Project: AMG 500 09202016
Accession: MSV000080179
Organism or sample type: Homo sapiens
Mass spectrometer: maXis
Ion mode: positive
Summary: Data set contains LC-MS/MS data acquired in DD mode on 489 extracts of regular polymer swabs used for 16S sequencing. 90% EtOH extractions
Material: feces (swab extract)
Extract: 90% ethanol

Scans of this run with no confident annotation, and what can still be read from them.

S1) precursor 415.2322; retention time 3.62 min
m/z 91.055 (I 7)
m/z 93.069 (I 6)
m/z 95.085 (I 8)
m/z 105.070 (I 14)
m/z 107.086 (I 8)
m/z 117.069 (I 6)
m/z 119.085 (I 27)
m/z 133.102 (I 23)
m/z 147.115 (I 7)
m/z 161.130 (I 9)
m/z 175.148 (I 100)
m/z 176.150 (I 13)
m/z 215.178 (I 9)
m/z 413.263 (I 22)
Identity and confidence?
Ion C21H35O8+, likely [M+H]+ of C21H34O8; structure open.
Annotated peaks: 91.055 C7H7+ | 93.069 C7H9+ | 95.085 C7H11+ | 105.070 C8H9+ | 107.086 C8H11+ | 117.069 C9H9+ | 119.085 C9H11+ | 175.148 C13H19+ | 215.178 C16H23+
Ranked candidates for C21H34O8 [M+H]+: CC(=O)OC(C)C=CC1=C(C)CC(OC2OC(CO)C(O)C(O)C2O)CC1(C)C (in silico): 0.11 | not listed: 0.89

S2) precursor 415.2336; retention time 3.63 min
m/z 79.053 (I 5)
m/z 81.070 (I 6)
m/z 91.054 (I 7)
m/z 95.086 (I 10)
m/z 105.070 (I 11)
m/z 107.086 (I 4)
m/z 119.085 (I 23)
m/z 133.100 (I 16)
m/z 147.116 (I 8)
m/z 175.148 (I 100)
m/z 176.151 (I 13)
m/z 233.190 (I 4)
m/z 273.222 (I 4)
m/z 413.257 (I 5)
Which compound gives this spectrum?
Ion C21H35O8+, likely [M+H]+ of C21H34O8; structure open.
Annotated peaks: 79.053 C6H7+ | 81.070 C6H9+ | 91.054 C7H7+ | 95.086 C7H11+ | 105.070 C8H9+ | 119.085 C9H11+ | 133.100 C10H13+ | 147.116 C11H15+ | 175.148 C13H19+
Ranked candidates for C21H34O8 [M+H]+: CC(=O)OC(C)C=CC1=C(C)CC(OC2OC(CO)C(O)C(O)C2O)CC1(C)C (in silico): 0.11 | not listed: 0.89

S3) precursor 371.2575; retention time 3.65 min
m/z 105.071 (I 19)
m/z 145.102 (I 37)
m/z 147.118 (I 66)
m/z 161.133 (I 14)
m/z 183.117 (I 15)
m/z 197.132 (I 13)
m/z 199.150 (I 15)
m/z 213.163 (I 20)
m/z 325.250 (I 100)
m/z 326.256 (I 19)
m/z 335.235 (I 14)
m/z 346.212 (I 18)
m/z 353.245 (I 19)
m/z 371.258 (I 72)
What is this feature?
Composition C24H35O3+; not identified further. This scan alone may not settle the call.
Annotated peaks: 183.117 C14H15+ (C10H20O3 lost) | 197.132 C15H17+ (C9H18O3 lost) | 213.163 C16H21+ (C8H14O3 lost) | 325.250 C23H33O+ (CH2O2 lost) | 335.235 C24H31O+ (2 H2O lost) | 353.245 C24H33O2+ (H2O lost) | 371.258 C24H35O3+ precursor

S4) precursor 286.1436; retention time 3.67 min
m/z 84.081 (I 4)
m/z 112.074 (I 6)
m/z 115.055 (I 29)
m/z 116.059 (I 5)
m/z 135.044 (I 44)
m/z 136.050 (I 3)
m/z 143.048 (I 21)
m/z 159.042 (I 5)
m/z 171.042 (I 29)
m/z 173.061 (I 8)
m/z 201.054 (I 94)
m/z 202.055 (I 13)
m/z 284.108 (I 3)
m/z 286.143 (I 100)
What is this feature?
Composition C17H20NO3+; not identified further. This scan alone may not settle the call.
Annotated peaks: 84.081 C5H10N+ | 115.055 C9H7+ (C8H13NO3 lost) | 135.044 C8H7O2+ (C9H13NO lost) | 143.048 C10H7O+ (C7H13NO2 lost) | 201.054 C12H9O3+ (C5H11N lost) | 286.143 C17H20NO3+ precursor

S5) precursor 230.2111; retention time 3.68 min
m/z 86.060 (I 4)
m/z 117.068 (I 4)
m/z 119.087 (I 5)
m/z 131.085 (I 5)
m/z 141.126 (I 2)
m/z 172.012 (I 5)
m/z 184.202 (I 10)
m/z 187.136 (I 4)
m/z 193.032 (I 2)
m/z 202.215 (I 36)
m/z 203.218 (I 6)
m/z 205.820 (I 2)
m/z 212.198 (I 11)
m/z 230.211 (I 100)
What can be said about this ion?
Composition C13H28NO2+; not identified further. This scan alone may not settle the call.

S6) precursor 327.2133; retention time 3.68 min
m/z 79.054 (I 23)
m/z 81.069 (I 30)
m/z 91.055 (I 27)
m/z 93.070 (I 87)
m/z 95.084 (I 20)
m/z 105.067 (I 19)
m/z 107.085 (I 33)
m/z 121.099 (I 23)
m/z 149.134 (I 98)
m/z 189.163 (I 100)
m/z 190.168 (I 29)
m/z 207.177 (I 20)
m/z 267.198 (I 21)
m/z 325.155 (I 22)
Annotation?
Small ions: 107.085 C8H11+, 93.070 C7H9+, 91.055 C7H7+, 79.054 C6H7+. Formula: undetermined. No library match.

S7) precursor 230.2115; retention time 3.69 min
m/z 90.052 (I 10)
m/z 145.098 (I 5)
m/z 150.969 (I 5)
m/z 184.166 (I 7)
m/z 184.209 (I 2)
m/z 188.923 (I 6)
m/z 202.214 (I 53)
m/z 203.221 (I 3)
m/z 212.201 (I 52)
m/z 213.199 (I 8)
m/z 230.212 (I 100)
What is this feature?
Composition C13H28NO2+; not identified further. This scan alone may not settle the call.

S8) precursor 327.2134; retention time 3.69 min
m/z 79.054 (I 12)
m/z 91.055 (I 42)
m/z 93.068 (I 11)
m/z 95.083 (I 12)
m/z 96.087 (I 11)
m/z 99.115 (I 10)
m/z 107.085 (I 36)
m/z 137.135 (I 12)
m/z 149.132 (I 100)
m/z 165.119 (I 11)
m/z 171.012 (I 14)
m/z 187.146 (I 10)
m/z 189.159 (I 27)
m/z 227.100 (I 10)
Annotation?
Small ions: 149.132 C11H17+, 107.085 C8H11+, 91.055 C7H7+, 79.054 C6H7+. Formula: undetermined. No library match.

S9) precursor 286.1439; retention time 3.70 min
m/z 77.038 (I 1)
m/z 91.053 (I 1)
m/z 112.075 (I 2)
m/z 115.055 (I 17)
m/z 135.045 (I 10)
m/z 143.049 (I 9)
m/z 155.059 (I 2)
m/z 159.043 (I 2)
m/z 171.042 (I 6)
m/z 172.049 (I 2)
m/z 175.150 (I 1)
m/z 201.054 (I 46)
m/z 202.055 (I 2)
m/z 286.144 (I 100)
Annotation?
Composition C17H20NO3+; not identified further. Likely class: Benzodioxoles. This scan alone may not settle the call.
Annotated peaks: 143.049 C10H7O+ (C7H13NO2 lost) | 159.043 C10H7O2+ (C7H13NO lost) | 201.054 C12H9O3+ (C5H11N lost) | 286.144 C17H20NO3+ precursor

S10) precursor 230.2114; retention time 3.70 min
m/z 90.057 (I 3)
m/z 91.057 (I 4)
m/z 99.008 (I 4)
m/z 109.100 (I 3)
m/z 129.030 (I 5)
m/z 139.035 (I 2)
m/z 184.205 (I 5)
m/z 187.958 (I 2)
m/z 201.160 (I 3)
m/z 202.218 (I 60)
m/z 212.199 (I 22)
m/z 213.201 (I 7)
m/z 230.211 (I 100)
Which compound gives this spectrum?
Composition C13H28NO2+; not identified further. This scan alone may not settle the call.

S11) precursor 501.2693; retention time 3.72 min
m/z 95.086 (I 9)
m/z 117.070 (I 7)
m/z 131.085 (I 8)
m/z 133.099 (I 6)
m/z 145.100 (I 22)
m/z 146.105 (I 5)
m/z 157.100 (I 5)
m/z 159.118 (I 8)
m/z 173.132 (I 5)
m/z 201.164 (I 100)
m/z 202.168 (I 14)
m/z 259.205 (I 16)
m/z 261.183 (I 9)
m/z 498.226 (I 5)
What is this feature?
Ion C25H41O10+, likely [M+H]+ of C25H40O10; structure open.
Annotated peaks: 95.086 C7H11+ | 117.070 C9H9+ | 131.085 C10H11+ | 157.100 C12H13+ | 173.132 C13H17+ | 201.164 C15H21+ | 259.205 C18H27O+ | 261.183 C17H25O2+

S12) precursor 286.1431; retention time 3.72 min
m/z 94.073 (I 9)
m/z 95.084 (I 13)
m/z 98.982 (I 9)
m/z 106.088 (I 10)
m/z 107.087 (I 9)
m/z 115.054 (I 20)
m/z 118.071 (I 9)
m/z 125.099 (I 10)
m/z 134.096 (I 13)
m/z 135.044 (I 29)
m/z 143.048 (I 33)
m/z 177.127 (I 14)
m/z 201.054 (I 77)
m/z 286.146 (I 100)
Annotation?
Tentative formulas, best first: C17H20NO3+ (score 0.85, explains 48%). The first would be C17H19NO3 as [M+H]+. If C17H20NO3+: peaks explained: 201.054 C12H9O3+, 177.127 C12H17O+, 143.048 C10H7O+, 135.044 C8H7O2+, 134.096 C9H12N+, 115.054 C9H7+, 95.084 C7H11+. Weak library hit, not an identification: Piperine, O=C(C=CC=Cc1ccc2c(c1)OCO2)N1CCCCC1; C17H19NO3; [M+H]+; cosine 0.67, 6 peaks.

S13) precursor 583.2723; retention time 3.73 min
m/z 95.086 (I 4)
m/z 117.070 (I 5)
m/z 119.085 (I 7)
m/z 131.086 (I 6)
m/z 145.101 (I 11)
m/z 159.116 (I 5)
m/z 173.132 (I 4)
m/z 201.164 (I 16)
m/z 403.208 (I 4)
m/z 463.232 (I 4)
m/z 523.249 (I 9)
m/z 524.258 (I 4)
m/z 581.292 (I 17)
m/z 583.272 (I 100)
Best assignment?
Tentative composition C27H44NaO12+. This scan alone may not settle the call.
Annotated peaks: 95.086 C7H11+ | 117.070 C9H9+ | 119.085 C9H11+ | 131.086 C10H11+ | 145.101 C11H13+ | 159.116 C12H15+ | 173.132 C13H17+ | 201.164 C15H21+ | 403.208 C21H32NaO6+ (C6H12O6 lost) | 463.232 C25H35O8+ (C2H9NaO4 lost) | 523.249 C25H40NaO10+ (C2H4O2 lost) | 583.272 C27H44NaO12+ precursor

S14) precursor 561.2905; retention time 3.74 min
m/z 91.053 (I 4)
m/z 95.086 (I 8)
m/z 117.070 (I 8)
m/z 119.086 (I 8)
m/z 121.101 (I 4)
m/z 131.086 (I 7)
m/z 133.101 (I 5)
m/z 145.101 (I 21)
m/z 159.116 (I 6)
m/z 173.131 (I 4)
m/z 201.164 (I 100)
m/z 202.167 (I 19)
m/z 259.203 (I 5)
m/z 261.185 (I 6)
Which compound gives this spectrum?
Tentative composition C27H45O12+. Another ion of the same compound would help confirm this.
Annotated peaks: 95.086 C7H11+ | 117.070 C9H9+ | 119.086 C9H11+ | 121.101 C9H13+ | 131.086 C10H11+ | 133.101 C10H13+ | 145.101 C11H13+ | 159.116 C12H15+ | 201.164 C15H21+ | 259.203 C18H27O+ | 261.185 C17H25O2+

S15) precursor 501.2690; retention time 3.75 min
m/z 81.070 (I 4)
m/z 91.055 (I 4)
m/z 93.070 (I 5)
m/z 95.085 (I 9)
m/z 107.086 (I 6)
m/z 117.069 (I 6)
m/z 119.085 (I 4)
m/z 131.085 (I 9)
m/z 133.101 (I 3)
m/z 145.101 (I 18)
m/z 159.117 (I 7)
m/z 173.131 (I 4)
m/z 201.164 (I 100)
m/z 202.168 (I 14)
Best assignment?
Tentative composition C25H41O10+.
Annotated peaks: 93.070 C7H9+ | 95.085 C7H11+ | 107.086 C8H11+ | 117.069 C9H9+ | 119.085 C9H11+ | 131.085 C10H11+ | 145.101 C11H13+ | 159.117 C12H15+ | 201.164 C15H21+

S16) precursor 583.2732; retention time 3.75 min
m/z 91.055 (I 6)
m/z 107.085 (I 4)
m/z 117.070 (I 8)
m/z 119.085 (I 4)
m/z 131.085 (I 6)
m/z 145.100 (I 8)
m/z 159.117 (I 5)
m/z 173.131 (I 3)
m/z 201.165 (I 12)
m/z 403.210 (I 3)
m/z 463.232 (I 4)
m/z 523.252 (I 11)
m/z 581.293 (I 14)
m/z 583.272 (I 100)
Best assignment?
Tentative composition C27H44NaO12+. This scan alone may not settle the call.
Annotated peaks: 107.085 C8H11+ | 117.070 C9H9+ | 119.085 C9H11+ | 131.085 C10H11+ | 145.100 C11H13+ | 159.117 C12H15+ | 173.131 C13H17+ | 403.210 C21H32NaO6+ (C6H12O6 lost) | 463.232 C25H35O8+ (C2H9NaO4 lost) | 583.272 C27H44NaO12+ precursor

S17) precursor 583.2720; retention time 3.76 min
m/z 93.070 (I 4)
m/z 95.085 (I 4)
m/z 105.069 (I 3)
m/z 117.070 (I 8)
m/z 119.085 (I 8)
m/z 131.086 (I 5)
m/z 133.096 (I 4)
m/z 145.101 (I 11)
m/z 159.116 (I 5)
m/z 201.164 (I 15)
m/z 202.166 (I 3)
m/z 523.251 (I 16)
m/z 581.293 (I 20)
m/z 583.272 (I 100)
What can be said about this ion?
Tentative composition C27H44NaO12+. This scan alone may not settle the call.
Annotated peaks: 93.070 C7H9+ | 95.085 C7H11+ | 105.069 C8H9+ | 117.070 C9H9+ | 119.085 C9H11+ | 131.086 C10H11+ | 145.101 C11H13+ | 159.116 C12H15+ | 201.164 C15H21+ | 523.251 C25H40NaO10+ (C2H4O2 lost) | 583.272 C27H44NaO12+ precursor

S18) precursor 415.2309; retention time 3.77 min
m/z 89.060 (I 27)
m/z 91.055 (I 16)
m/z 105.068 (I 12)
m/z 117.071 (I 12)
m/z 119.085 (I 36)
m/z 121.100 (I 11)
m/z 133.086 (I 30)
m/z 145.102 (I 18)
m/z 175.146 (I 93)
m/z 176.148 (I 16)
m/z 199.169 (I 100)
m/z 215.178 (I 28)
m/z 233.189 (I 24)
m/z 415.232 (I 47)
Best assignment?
Ion C21H35O8+, likely [M+H]+ of C21H34O8; structure open. This scan alone may not settle the call.
Annotated peaks: 89.060 C4H9O2+ | 91.055 C7H7+ | 119.085 C9H11+ | 133.086 C6H13O3+ | 145.102 C11H13+ | 199.169 C12H23O2+ | 215.178 C16H23+ | 233.189 C16H25O+ (C5H10O7 lost) | 415.232 C21H35O8+ precursor

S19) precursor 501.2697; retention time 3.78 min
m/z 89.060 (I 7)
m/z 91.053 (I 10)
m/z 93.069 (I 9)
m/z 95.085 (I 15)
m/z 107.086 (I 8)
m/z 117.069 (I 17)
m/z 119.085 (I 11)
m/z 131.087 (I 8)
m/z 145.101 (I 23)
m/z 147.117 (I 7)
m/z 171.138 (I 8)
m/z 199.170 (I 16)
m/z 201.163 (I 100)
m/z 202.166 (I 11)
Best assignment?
Ion C25H41O10+, likely [M+H]+ of C25H40O10; structure open.
Annotated peaks: 89.060 C4H9O2+ | 91.053 C7H7+ | 93.069 C7H9+ | 95.085 C7H11+ | 107.086 C8H11+ | 117.069 C9H9+ | 119.085 C9H11+ | 145.101 C11H13+ | 147.117 C11H15+ | 171.138 C10H19O2+ | 199.170 C12H23O2+ | 201.163 C15H21+

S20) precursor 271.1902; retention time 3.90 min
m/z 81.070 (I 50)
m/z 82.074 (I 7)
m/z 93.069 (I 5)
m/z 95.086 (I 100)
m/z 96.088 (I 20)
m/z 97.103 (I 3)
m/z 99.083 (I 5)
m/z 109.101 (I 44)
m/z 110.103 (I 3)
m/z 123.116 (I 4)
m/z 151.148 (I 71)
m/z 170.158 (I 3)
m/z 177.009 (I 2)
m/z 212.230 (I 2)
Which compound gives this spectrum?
Ion C15H27O4+, likely [M+H]+ of C15H26O4; structure open.
Annotated peaks: 81.070 C6H9+ (C9H18O4 lost) | 93.069 C7H9+ (C8H18O4 lost) | 95.086 C7H11+ (C8H16O4 lost) | 109.101 C8H13+ (C7H14O4 lost) | 151.148 C11H19+ (C4H8O4 lost)

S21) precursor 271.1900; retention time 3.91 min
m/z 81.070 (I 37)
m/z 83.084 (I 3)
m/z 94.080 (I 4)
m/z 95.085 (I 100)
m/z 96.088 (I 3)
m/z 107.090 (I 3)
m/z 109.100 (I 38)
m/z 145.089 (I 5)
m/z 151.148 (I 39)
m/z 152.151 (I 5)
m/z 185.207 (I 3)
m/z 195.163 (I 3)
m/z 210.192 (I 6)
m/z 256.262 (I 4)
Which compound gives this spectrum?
Ion C15H27O4+, likely [M+H]+ of C15H26O4; structure open.
Annotated peaks: 81.070 C6H9+ (C9H18O4 lost) | 95.085 C7H11+ (C8H16O4 lost) | 109.100 C8H13+ (C7H14O4 lost) | 151.148 C11H19+ (C4H8O4 lost)

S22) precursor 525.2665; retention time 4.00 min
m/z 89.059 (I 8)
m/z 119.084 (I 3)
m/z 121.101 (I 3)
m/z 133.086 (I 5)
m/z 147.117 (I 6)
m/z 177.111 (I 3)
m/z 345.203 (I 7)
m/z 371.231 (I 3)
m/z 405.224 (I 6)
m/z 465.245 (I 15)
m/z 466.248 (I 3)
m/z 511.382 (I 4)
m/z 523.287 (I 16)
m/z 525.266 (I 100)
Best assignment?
Tentative composition C25H42NaO10+. This scan alone may not settle the call.
Annotated peaks: 89.059 C4H9O2+ | 121.101 C9H13+ | 133.086 C6H13O3+ | 147.117 C11H15+ | 177.111 C8H17O4+ | 345.203 C19H30NaO4+ (C6H12O6 lost) | 465.245 C23H38NaO8+ (C2H4O2 lost) | 525.266 C25H42NaO10+ precursor

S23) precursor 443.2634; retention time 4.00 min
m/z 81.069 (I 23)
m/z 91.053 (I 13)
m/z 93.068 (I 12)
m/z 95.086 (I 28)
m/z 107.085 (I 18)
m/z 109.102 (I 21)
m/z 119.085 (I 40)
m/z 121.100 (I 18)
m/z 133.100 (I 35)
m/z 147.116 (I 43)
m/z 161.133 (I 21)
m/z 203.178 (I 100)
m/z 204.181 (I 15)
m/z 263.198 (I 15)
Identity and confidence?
Ion C23H39O8+, likely [M+H]+ of C23H38O8; structure open.
Annotated peaks: 81.069 C6H9+ | 91.053 C7H7+ | 95.086 C7H11+ | 107.085 C8H11+ | 109.102 C8H13+ | 119.085 C9H11+ | 121.100 C9H13+ | 133.100 C10H13+ | 147.116 C11H15+ | 203.178 C15H23+ | 263.198 C17H27O2+ (C6H12O6 lost)
Ranked candidates for C23H38O8 [M+H]+: Cochliobolin E, CC(=O)OCC1C2C(COC3OC(CO)C(O)C(O)C3O)=C(C)C1(C)CCC2C(C)C: 0.20 | not listed: 0.80

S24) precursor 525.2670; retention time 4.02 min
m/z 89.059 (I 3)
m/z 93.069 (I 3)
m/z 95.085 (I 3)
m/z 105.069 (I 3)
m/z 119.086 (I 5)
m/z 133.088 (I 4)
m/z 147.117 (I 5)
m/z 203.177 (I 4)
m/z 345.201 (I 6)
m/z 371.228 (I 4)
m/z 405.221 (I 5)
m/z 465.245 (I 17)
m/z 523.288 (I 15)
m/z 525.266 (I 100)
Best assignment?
Tentative composition C25H42NaO10+. This scan alone may not settle the call.
Annotated peaks: 89.059 C4H9O2+ | 93.069 C7H9+ | 95.085 C7H11+ | 105.069 C8H9+ | 119.086 C9H11+ | 147.117 C11H15+ | 345.201 C19H30NaO4+ (C6H12O6 lost) | 371.228 C16H35O9+ (C9H7NaO lost) | 405.221 C21H34NaO6+ (C4H8O4 lost) | 465.245 C23H38NaO8+ (C2H4O2 lost) | 525.266 C25H42NaO10+ precursor

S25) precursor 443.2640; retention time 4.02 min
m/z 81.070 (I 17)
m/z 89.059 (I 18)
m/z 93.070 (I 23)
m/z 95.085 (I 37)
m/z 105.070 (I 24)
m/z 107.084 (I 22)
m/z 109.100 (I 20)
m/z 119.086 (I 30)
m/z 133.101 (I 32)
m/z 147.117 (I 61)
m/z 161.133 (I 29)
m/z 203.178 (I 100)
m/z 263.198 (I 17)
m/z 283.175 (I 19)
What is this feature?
Tentative composition C23H39O8+.
Annotated peaks: 81.070 C6H9+ | 89.059 C4H9O2+ | 93.070 C7H9+ | 95.085 C7H11+ | 105.070 C8H9+ | 107.084 C8H11+ | 109.100 C8H13+ | 119.086 C9H11+ | 133.101 C10H13+ | 147.117 C11H15+ | 161.133 C12H17+ | 203.178 C15H23+ | 263.198 C17H27O2+ (C6H12O6 lost) | 283.175 C12H27O7+ (C11H12O lost)
Ranked candidates for C23H38O8 [M+H]+: Cochliobolin E, CC(=O)OCC1C2C(COC3OC(CO)C(O)C(O)C3O)=C(C)C1(C)CCC2C(C)C: 0.11 | not listed: 0.89

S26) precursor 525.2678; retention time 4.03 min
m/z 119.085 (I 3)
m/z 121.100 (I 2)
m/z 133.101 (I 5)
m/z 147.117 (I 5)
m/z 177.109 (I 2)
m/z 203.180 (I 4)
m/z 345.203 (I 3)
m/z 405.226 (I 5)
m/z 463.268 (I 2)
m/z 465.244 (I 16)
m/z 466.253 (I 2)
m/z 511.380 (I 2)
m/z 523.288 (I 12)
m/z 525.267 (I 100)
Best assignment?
Tentative composition C25H42NaO10+. This scan alone may not settle the call.
Annotated peaks: 119.085 C9H11+ | 121.100 C9H13+ | 133.101 C10H13+ | 147.117 C11H15+ | 203.180 C15H23+ | 345.203 C19H30NaO4+ (C6H12O6 lost) | 463.268 C24H40NaO7+ (CH2O3 lost) | 465.244 C23H38NaO8+ (C2H4O2 lost) | 525.267 C25H42NaO10+ precursor

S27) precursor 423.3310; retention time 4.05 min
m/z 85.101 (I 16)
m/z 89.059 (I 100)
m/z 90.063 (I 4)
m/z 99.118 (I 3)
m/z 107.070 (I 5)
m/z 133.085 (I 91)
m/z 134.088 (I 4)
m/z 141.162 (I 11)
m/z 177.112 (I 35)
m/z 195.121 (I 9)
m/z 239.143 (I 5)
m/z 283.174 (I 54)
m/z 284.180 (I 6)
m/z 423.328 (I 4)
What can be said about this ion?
[M+H]+ of C22H46O7; a weak lead is CCCCCCCCCCOCCOCCOCCOCCOCCOCCO or something close to it.
Annotated peaks: 85.101 C6H13+ | 89.059 C4H9O2+ | 107.070 C4H11O3+ | 133.085 C6H13O3+ | 177.112 C8H17O4+ | 195.121 C8H19O5+ | 283.174 C12H27O7+ (C10H20 lost) | 423.328 C22H47O7+ precursor
Ranked candidates for C22H46O7 [M+H]+: CCCCCCCCCCOCCOCCOCCOCCOCCOCCO: 0.63 | CCCCCC(CCC)COCCOCCOCCOCCOCCOCCO: 0.05 | not listed: 0.32

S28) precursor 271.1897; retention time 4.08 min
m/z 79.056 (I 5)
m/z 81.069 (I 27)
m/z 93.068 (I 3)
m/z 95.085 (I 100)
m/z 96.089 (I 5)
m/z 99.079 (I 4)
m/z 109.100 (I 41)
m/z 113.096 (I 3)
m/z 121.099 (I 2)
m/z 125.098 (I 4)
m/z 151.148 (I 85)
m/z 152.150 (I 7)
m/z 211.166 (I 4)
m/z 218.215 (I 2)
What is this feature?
Ion C15H27O4+, likely [M+H]+ of C15H26O4; structure open.
Annotated peaks: 81.069 C6H9+ (C9H18O4 lost) | 95.085 C7H11+ (C8H16O4 lost) | 109.100 C8H13+ (C7H14O4 lost) | 151.148 C11H19+ (C4H8O4 lost)

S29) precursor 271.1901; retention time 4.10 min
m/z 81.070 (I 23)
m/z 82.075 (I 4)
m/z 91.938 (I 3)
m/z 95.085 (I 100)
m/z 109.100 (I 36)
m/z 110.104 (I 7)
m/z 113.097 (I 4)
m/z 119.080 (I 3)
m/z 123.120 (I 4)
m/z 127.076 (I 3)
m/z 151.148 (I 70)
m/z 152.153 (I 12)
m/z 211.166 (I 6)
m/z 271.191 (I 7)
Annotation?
Ion C15H27O4+, likely [M+H]+ of C15H26O4; structure open.
Annotated peaks: 81.070 C6H9+ (C9H18O4 lost) | 95.085 C7H11+ (C8H16O4 lost) | 109.100 C8H13+ (C7H14O4 lost) | 113.097 C7H13O+ (C8H14O3 lost) | 151.148 C11H19+ (C4H8O4 lost) | 271.191 C15H27O4+ precursor
